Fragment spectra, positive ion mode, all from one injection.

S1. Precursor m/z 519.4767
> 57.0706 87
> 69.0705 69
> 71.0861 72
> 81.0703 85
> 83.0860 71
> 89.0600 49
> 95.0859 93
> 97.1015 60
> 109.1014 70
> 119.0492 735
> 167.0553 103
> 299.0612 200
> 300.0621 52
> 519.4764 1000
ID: By mass alone: 109.1014 C8H13+, 97.1015 C7H13+, 95.0859 C7H11+, 89.0600 C4H9O2+, 83.0860 C6H11+, 81.0703 C6H9+, 71.0861 C5H11+. No confident formula. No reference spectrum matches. Retention 63.9 min.

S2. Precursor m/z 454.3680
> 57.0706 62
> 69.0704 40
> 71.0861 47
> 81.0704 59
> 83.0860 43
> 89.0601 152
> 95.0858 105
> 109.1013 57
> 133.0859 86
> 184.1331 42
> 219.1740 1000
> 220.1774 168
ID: Ion formula probably C30H48NO2+. Retention 63.9 min.
Peaks:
  57.0706 = C4H9+
  69.0704 = C5H9+
  71.0861 = C5H11+
  81.0704 = C6H9+
  83.0860 = C6H11+
  95.0858 = C7H11+
  109.1013 = C8H13+
  184.1331 = C10H18NO2+
  219.1740 = C15H23O+

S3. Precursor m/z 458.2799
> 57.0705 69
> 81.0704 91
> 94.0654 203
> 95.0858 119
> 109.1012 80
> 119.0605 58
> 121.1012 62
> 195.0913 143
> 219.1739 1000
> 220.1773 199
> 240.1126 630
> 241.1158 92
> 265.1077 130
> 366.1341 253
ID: By mass alone: 121.1012 C9H13+, 119.0605 C7H7N2+, 109.1012 C8H13+, 95.0858 C7H11+, 94.0654 C6H8N+, 81.0704 C6H9+. No confident formula. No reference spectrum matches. Retention 63.9 min.

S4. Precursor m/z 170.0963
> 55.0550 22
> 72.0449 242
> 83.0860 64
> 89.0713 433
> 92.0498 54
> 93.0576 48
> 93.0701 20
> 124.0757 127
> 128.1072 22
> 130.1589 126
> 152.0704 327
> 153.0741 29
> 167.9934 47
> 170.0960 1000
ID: The ion is C12H12N+. Much of the strong signal is not assigned to this ion. Retention 63.9 min.

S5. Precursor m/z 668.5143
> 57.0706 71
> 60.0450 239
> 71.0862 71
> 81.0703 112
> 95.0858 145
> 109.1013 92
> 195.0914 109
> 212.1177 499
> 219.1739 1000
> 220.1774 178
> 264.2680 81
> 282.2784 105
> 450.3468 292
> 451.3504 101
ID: By mass alone: 109.1013 C8H13+, 95.0858 C7H11+, 81.0703 C6H9+. No confident formula. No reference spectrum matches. Retention 63.9 min.

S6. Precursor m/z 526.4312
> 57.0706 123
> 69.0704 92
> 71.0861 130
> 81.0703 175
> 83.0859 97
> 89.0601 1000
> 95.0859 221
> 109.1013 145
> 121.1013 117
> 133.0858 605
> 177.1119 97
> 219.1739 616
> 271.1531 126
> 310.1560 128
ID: Ion formula probably C27H60NO8+. The call may need more than this one scan. Retention 63.9 min.
Candidates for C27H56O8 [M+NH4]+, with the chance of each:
  CCCCCCCCCCCCCOCCOCCOCCOCCOCCOCCOCCO, p=0.26
  CC(C)CCCCCCCCCCOCCOCCOCCOCCOCCOCCOCCO, p=0.06
  other, p=0.68
Peaks:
  57.0706 = C4H9+
  69.0704 = C5H9+
  71.0861 = C5H11+
  81.0703 = C6H9+
  83.0859 = C6H11+
  95.0859 = C7H11+
  109.1013 = C8H13+
  121.1013 = C9H13+
  219.1739 = C15H23O+

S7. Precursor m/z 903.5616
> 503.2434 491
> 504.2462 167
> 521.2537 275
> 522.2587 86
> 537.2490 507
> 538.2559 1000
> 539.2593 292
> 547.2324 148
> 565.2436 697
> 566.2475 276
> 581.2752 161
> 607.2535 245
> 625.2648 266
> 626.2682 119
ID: [M+H]+ of C55H74N4O7; a weak lead is C=Cc1c(C)c2cc3nc(c4c5nc(cc6[nH]c(cc1[nH]2)c(C)c6CC)C(C)=C5C(=O)OC4(O)C(=O)OC)C(CCC(=O)OCC=C(C)CCCC(C)CCCC(C)CCCC(C)C)C3C or something close to it. Class: Tetrapyrroles and derivatives. Retention 63.9 min.
Candidates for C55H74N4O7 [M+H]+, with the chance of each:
  C=Cc1c(C)c2cc3nc(c4c5nc(cc6[nH]c(cc1[nH]2)c(C)c6CC)C(C)=C5C(=O)OC4(O)C(=O)OC)C(CCC(=O)OCC=C(C)CCCC(C)CCCC(C)CCCC(C)C)C3C, p=0.60
  other, p=0.40
Peaks:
  537.2490 = C32H33N4O4+
  538.2559 = C29H36N3O7+
  547.2324 = C30H33N3O7+•
  565.2436 = C33H33N4O5+
  581.2752 = C34H37N4O5+
  625.2648 = C35H37N4O7+

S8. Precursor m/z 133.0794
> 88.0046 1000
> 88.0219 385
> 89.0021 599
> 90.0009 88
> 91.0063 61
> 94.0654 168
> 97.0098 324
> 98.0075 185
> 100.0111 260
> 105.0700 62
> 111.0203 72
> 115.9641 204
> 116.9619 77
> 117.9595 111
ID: Ion formula probably C5H13N2S+. The call may need more than this one scan. Much of the strong signal is not assigned to this ion. Retention 64.0 min.

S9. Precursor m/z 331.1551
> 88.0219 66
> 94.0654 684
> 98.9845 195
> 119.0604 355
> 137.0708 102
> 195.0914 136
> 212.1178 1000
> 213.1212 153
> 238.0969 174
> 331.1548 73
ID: Ion formula probably C20H19N4O+. Class: Benzene and substituted derivatives. Retention 64.0 min.
Candidates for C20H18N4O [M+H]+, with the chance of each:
  1-(N,N'-diphenylcarbamimidoyl)-3-phenylurea, O=C(NC(=Nc1ccccc1)Nc1ccccc1)Nc1ccccc1, p=0.34
  other, p=0.66
Peaks:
  94.0654 = C6H8N+
  119.0604 = C7H7N2+
  137.0708 = C7H9N2O+
  195.0914 = C13H11N2+
  212.1178 = C13H14N3+
  238.0969 = C14H12N3O+
  331.1548 = precursor

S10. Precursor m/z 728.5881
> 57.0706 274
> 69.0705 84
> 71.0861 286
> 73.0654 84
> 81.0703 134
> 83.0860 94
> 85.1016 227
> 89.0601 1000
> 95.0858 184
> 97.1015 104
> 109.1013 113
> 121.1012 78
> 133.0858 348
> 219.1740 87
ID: [M+NH4]+ of C38H78O11; a weak lead is CCCCCCCCCCCCCCCCCCOCCOCCOCCOCCOCCOCCOCCOCCOCCOCCO or something close to it. Class: Organooxygen compounds. Retention 64.0 min.
Candidates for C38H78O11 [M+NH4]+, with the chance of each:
  CCCCCCCCCCCCCCCCCCOCCOCCOCCOCCOCCOCCOCCOCCOCCOCCO, p=0.66
  other, p=0.34
Peaks:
  57.0706 = C4H9+
  69.0705 = C5H9+
  71.0861 = C5H11+
  73.0654 = C4H9O+
  81.0703 = C6H9+
  83.0860 = C6H11+
  85.1016 = C6H13+
  95.0858 = C7H11+
  97.1015 = C7H13+
  109.1013 = C8H13+
  121.1012 = C9H13+
  219.1740 = C15H23O+

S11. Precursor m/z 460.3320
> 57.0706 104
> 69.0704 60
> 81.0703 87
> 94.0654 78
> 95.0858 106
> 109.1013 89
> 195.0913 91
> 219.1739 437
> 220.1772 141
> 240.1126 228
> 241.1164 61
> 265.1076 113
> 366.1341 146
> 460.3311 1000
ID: By mass alone: 109.1013 C8H13+, 95.0858 C7H11+, 94.0654 C6H8N+, 81.0703 C6H9+, 69.0704 C5H9+. No confident formula. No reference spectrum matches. Retention 64.0 min.

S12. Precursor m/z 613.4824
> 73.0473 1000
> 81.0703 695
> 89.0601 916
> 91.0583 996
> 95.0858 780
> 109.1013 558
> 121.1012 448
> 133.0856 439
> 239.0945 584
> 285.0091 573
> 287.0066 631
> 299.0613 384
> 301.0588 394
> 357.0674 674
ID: Ion formula probably C39H65O5+. Retention 64.0 min.
Peaks:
  81.0703 = C6H9+
  95.0858 = C7H11+
  109.1013 = C8H13+
  121.1012 = C9H13+

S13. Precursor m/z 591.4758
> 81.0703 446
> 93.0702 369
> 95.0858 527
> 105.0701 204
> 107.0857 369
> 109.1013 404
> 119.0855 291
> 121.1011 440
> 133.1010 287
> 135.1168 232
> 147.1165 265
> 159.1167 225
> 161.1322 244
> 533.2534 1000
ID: By mass alone: 161.1322 C12H17+, 159.1167 C12H15+, 147.1165 C11H15+, 135.1168 C10H15+, 133.1010 C10H13+, 121.1011 C9H13+, 119.0855 C9H11+, 109.1013 C8H13+, 107.0857 C8H11+, 105.0701 C8H9+, 95.0858 C7H11+, 93.0702 C7H9+, 81.0703 C6H9+. No confident formula. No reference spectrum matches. Retention 64.0 min.

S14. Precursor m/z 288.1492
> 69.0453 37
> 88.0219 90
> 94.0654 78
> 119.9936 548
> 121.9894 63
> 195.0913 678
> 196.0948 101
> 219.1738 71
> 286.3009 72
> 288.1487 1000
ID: [M+H]+ of C19H17N3; a weak lead is Triphenylguanidine, c1ccc(N=C(Nc2ccccc2)Nc2ccccc2)cc1 or something close to it. Retention 64.0 min.

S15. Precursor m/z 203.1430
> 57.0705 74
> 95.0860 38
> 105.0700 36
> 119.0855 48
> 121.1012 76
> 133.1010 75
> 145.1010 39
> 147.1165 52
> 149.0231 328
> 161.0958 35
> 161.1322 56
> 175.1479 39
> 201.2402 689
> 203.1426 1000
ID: Ion formula probably C14H19O+. Retention 64.0 min.

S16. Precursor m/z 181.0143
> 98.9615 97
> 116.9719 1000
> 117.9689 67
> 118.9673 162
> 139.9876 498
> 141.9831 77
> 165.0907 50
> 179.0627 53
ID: Likely inorganic or metal-containing ion. Retention 64.1 min.

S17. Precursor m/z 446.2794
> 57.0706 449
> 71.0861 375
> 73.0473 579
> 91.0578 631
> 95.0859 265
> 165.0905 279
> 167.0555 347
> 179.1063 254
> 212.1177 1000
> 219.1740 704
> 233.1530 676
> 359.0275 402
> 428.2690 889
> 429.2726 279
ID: Mass differences fit H2O to 428.2690. By mass alone: 95.0859 C7H11+, 71.0861 C5H11+. No confident formula. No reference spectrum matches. Retention 64.1 min.

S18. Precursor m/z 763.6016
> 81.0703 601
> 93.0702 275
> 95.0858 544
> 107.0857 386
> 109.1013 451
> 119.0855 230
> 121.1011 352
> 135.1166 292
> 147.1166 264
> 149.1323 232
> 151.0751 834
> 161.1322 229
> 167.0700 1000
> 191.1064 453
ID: By mass alone: 161.1322 C12H17+, 149.1323 C11H17+, 147.1166 C11H15+, 135.1166 C10H15+, 121.1011 C9H13+, 119.0855 C9H11+, 109.1013 C8H13+, 107.0857 C8H11+, 95.0858 C7H11+, 93.0702 C7H9+, 81.0703 C6H9+. No confident formula. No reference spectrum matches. Retention 64.1 min.

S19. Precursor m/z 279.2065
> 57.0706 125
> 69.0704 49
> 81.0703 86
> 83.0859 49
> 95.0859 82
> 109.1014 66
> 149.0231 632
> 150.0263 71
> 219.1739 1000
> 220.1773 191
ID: Ion formula probably C16H27N2O2+. Retention 64.1 min.
Candidates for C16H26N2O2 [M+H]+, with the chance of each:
  (3,5-ditert-butyl-4-hydroxyphenyl)methylurea, CC(C)(C)c1cc(CNC(N)=O)cc(C(C)(C)C)c1O, p=0.13
  CN(Cc1cc(C(C)(C)C)c(O)c(C(C)(C)C)c1)N=O (in silico), p=0.09
  other, p=0.78
Peaks:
  57.0706 = C4H9+
  69.0704 = C5H9+
  81.0703 = C6H9+
  83.0859 = C6H11+
  95.0859 = C7H11+
  109.1014 = C8H13+
  219.1739 = C15H23O+

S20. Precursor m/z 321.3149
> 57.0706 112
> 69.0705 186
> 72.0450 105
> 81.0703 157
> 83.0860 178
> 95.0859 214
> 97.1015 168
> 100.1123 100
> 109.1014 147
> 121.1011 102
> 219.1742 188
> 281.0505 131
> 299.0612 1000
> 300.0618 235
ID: By mass alone: 121.1011 C9H13+, 109.1014 C8H13+, 100.1123 C6H14N+, 97.1015 C7H13+, 95.0859 C7H11+, 83.0860 C6H11+, 81.0703 C6H9+, 69.0705 C5H9+. No confident formula. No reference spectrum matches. Retention 64.1 min.

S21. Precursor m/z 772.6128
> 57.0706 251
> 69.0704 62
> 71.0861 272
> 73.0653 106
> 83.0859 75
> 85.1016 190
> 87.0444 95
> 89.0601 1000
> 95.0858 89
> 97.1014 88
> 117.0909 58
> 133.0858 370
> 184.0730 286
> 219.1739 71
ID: [M+NH4]+ of C40H82O12; a weak lead is CCCCCCCCCCCCCCCCCCOCCOCCOCCOCCOCCOCCOCCOCCOCCOCCOCCO or something close to it. Class: Organooxygen compounds. Retention 64.1 min.
Candidates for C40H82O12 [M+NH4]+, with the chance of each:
  CCCCCCCCCCCCCCCCCCOCCOCCOCCOCCOCCOCCOCCOCCOCCOCCOCCO, p=0.57
  other, p=0.43
Peaks:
  57.0706 = C4H9+
  69.0704 = C5H9+
  71.0861 = C5H11+
  73.0653 = C4H9O+
  83.0859 = C6H11+
  85.1016 = C6H13+
  87.0444 = C4H7O2+
  89.0601 = C4H9O2+
  95.0858 = C7H11+
  97.1014 = C7H13+
  117.0909 = C6H13O2+
  133.0858 = C6H13O3+
  184.0730 = C9H12O4+•
  219.1739 = C15H23O+

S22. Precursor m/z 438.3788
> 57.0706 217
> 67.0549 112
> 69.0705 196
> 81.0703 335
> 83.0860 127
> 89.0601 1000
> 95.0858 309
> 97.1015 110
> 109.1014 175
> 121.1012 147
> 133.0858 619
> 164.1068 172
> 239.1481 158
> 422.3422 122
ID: By mass alone: 164.1068 C10H14NO+, 133.0858 C6H13O3+, 121.1012 C9H13+, 109.1014 C8H13+, 97.1015 C7H13+, 95.0858 C7H11+, 89.0601 C4H9O2+, 83.0860 C6H11+, 81.0703 C6H9+. Commonly read as 133.0858 (polyethylene glycol unit), 89.0601 (polyethylene glycol unit), though other structures fit. No confident formula. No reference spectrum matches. Retention 64.1 min.

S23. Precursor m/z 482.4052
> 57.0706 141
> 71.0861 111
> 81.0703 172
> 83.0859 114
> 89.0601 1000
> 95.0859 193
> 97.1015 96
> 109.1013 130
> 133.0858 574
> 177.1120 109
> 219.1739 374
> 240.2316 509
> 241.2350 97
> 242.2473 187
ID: Ion formula probably C25H56NO7+. The call may need more than this one scan. Retention 64.1 min.
Peaks:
  57.0706 = C4H9+
  71.0861 = C5H11+
  81.0703 = C6H9+
  83.0859 = C6H11+
  95.0859 = C7H11+
  97.1015 = C7H13+
  109.1013 = C8H13+
  219.1739 = C15H23O+
  240.2316 = C15H30NO+
  242.2473 = C15H32NO+

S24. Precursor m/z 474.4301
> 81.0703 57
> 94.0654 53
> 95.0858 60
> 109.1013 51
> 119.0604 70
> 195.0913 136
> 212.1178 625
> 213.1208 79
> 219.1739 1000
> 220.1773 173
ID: By mass alone: 119.0604 C7H7N2+, 109.1013 C8H13+, 95.0858 C7H11+, 94.0654 C6H8N+, 81.0703 C6H9+. No confident formula. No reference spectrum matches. Retention 64.1 min.

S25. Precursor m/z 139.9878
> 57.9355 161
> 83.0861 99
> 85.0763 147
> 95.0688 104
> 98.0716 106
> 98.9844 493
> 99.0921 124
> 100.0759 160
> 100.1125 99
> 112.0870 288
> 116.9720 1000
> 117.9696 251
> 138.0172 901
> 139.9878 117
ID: No confident formula. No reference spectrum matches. Retention 64.1 min.

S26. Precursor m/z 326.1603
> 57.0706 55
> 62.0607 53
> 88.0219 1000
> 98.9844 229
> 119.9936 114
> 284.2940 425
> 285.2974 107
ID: Ion C17H28NOS2+, likely [M+H]+ of C17H27NOS2; structure open. Retention 64.1 min.
Candidates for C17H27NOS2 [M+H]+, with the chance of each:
  CN(C)C(=S)Sc1cc(C(C)(C)C)c(O)c(C(C)(C)C)c1, p=0.59
  other, p=0.41
Peaks:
  57.0706 = C4H9+
  62.0607 = C2H8NO+
  88.0219 = C3H6NS+
  119.9936 = C3H6NS2+

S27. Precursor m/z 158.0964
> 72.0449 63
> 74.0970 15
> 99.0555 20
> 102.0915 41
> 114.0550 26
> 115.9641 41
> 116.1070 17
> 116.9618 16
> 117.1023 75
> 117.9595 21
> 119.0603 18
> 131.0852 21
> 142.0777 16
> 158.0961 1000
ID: Ion formula probably C11H12N+. The call may need more than this one scan. Retention 64.1 min.

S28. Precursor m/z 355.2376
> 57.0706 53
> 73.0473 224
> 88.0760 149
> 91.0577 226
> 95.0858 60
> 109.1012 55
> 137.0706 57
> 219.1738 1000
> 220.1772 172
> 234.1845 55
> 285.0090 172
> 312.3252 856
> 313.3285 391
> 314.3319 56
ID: [M+H]+ of C22H30N2O2; a weak lead is 1-[(3,5-ditert-butyl-4-hydroxyphenyl)methyl]-3-phenylurea, CC(C)(C)c1cc(CNC(=O)Nc2ccccc2)cc(C(C)(C)C)c1O or something close to it. Much of the strong signal is not assigned to this ion. Retention 64.1 min.

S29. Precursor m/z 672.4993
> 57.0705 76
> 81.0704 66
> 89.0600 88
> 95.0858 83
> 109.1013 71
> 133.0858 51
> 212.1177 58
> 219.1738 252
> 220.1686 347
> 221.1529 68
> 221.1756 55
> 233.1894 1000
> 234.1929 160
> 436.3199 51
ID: By mass alone: 133.0858 C6H13O3+, 109.1013 C8H13+, 95.0858 C7H11+, 89.0600 C4H9O2+, 81.0704 C6H9+. No confident formula. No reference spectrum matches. Retention 64.1 min.

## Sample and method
Organism: Nelumbo nucifera
MS platform: Q Exactive
Study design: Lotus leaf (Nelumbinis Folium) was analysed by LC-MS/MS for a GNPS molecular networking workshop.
Material: leaf
Method: Q Exactive
Data set: Workshop molecular network
Tags: Lotus leaf (Nelumbinis Folium), GNPS
